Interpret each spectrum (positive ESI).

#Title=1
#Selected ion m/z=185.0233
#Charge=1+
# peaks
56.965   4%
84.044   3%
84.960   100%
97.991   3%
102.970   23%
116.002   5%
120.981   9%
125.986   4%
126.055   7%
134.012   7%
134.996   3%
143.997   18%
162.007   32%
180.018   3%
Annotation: Likely calcium adduct ion: CaC5H9N2O3+. RT 289 s.

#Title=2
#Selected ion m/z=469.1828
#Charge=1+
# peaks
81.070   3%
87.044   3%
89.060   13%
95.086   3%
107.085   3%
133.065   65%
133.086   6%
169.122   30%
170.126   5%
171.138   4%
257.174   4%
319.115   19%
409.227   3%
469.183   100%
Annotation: Ion C24H30NaO8+, likely [M+Na]+ of C24H30O8; structure open. RT 289 s.
Annotated peaks: 81.070 = C6H9+ | 87.044 = C4H7O2+ | 89.060 = C4H9O2+ | 95.086 = C7H11+ | 107.085 = C8H11+ | 133.065 = C9H9O+ | 169.122 = C10H17O2+ | 171.138 = C10H19O2+ | 257.174 = C14H25O4+ | 319.115 = C15H20NaO6+ | 469.183 = C24H30NaO8+ (precursor)

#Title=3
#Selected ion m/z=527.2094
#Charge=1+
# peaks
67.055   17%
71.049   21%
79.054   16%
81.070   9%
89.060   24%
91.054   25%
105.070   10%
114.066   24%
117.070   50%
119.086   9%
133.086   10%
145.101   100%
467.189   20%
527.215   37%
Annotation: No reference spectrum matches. Formula candidates: C20H35N2O14+ (score 0.16, explains 94%). Precursor loses C2H4O2 to 467.189. Low-mass fragments fit 145.101 C11H13+, 119.086 C9H11+, 117.070 C9H9+, 114.066 C4H8N3O+, 105.070 C8H9+, 91.054 C7H7+, 89.060 C4H9O2+, 81.070 C6H9+, 79.054 C6H7+, 71.049 C4H7O+, 67.055 C5H7+. Possible markers: 91.054 (benzyl or tropylium), 89.060 (polyethylene glycol unit). RT 288 s.

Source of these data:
Species: Homo sapiens
Instrument: Q Exactive
Study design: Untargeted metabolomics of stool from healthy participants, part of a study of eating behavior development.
Extract: ethanol-water (9:1)
Method: C18 RP-UHPLC, Q Exactive, positive mode
Clinical group: healthy
Material: stool
Dataset: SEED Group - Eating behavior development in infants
Tags: Metabolomics
Repository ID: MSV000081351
